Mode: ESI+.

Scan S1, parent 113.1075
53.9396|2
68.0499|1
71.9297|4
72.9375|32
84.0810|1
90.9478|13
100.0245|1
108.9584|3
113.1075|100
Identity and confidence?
Likely inorganic or metal-containing ion. RT = 17 s

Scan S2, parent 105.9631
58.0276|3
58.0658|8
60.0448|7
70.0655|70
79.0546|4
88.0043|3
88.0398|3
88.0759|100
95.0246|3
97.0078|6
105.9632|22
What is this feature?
Formula: undetermined. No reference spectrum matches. RT = 18 s

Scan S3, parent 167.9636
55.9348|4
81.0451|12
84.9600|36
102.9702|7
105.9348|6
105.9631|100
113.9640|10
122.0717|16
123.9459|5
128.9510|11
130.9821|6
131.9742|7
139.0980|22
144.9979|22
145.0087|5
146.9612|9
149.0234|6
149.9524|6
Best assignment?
Formula: undetermined. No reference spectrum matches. RT = 19 s

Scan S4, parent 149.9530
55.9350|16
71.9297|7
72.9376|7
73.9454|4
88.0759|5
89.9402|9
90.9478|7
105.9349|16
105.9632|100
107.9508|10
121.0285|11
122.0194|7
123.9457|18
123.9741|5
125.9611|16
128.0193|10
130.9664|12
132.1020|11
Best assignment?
Likely inorganic or metal-containing ion. RT = 20 s

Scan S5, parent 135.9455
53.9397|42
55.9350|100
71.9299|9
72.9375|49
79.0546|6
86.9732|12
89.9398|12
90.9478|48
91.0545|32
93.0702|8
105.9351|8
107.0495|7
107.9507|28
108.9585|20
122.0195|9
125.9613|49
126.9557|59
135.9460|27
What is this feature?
Likely inorganic or metal-containing ion. RT = 27 s

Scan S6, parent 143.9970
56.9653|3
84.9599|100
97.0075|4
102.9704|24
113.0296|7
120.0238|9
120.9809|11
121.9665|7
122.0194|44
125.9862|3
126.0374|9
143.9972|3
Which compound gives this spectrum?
Likely inorganic or metal-containing ion. RT = 49 s

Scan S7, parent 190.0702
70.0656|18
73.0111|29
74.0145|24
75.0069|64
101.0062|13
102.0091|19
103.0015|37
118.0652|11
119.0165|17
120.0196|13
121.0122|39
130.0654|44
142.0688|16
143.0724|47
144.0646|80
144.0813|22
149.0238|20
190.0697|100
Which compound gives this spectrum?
Precursor loses CH2O2 to 144.0646. Formula: undetermined. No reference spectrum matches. RT = 58 s

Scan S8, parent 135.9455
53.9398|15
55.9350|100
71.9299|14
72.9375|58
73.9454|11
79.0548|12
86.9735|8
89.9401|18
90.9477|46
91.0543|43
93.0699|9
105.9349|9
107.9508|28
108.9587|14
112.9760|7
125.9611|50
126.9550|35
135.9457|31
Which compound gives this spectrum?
Likely inorganic or metal-containing ion. RT = 62 s

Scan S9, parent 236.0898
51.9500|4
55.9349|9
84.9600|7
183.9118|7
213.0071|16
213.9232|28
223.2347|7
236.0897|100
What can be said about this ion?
The ion is C10H15NNaO4+. Another ion of the same compound would help confirm this. RT = 80 s

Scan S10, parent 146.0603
64.9277|3
87.9447|4
91.0545|5 "C7H7+ (C2HNO lost)"
105.9551|6
118.0653|100 "C8H8N+ (CO lost)"
119.0687|6
121.9664|11
122.0194|21
123.0235|2
123.9648|29
124.0153|4
128.9712|4
146.0602|42 "precursor"
Which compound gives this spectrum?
The ion is C9H8NO+. A better scan would help confirm this. RT = 86 s

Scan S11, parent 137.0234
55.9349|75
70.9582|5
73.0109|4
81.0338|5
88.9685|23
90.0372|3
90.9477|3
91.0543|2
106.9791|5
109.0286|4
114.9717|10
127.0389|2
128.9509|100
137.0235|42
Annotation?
Likely inorganic or metal-containing ion. RT = 134 s

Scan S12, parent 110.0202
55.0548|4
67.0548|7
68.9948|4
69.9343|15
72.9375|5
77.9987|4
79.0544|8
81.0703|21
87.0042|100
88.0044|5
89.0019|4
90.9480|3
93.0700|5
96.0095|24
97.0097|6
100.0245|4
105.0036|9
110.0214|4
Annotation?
Formula: undetermined. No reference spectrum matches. RT = 139 s

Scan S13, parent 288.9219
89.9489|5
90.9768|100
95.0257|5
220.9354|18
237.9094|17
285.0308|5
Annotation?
Likely inorganic or metal-containing ion. RT = 159 s

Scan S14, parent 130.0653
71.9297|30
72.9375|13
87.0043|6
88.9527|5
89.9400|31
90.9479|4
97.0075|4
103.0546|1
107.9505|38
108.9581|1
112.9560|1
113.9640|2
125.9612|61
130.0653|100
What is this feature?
Best ion formula, uncertain: C9H8N+. Much of the strong signal is not assigned to this ion. RT = 166 s

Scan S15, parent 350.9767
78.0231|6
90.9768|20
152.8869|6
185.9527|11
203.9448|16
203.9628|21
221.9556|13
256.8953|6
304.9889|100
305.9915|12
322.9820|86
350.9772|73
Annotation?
Precursor loses CO to 322.9820. Formula candidates: C9H7N2O11S+ 0.21. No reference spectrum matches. RT = 178 s

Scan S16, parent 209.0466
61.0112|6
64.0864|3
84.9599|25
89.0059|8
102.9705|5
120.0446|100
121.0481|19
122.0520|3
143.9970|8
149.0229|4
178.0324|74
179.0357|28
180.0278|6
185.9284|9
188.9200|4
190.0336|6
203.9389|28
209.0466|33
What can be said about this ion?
Ion C10H10NO2S+, likely [M+H]+ of C10H9NO2S; structure open. What was isolated is the M+1 isotope of that ion. RT = 200 s

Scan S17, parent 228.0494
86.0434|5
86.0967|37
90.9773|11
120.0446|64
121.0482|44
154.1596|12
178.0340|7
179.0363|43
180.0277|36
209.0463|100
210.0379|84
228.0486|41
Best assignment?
Precursor loses H2O to 210.0379. Formula: undetermined. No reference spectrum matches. RT = 207 s

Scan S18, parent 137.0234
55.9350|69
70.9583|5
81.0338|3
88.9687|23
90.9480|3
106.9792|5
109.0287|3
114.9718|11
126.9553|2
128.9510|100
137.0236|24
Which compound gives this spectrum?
Likely inorganic or metal-containing ion. Possibly formed in the source. RT = 210 s

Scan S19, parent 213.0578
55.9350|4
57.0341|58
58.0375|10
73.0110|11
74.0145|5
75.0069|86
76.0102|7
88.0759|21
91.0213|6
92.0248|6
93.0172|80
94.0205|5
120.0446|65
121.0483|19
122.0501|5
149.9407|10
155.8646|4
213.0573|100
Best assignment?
Formula: undetermined. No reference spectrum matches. RT = 213 s

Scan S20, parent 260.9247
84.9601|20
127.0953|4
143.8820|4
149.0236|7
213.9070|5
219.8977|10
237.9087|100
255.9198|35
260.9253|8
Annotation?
Likely inorganic or metal-containing ion. RT = 229 s

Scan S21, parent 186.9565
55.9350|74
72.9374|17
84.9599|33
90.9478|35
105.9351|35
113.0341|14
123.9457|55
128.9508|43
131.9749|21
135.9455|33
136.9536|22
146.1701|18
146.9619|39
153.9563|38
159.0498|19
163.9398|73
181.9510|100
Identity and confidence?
Likely inorganic or metal-containing ion. RT = 233 s

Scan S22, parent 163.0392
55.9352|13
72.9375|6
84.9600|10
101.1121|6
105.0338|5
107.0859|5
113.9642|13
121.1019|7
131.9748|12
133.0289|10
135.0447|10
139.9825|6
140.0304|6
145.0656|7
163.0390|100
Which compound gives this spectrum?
Ion C9H7O3+, likely [M+H]+ of C9H6O3; structure open. RT = 236 s

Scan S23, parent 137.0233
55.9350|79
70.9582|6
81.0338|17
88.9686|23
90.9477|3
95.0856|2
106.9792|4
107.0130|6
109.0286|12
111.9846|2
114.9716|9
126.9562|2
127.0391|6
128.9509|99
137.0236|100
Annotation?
Likely inorganic or metal-containing ion. Possibly formed in the source. RT = 240 s

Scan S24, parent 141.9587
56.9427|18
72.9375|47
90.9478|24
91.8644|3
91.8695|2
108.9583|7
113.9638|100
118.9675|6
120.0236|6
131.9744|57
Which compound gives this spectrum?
Likely inorganic or metal-containing ion. RT = 242 s

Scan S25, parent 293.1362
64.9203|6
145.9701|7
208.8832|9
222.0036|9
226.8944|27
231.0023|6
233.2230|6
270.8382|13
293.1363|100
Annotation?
Best ion formula, uncertain: C14H22NaO5+. Another ion of the same compound would help confirm this. RT = 243 s

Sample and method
MS platform: Q Exactive
Study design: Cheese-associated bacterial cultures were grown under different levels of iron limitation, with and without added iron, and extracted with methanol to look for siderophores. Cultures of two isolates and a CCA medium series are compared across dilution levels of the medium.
Treatment: iron added
Run type: standard
Title: Cheese culture extracts 20190516
Tags: cheese, bacteria, siderophore
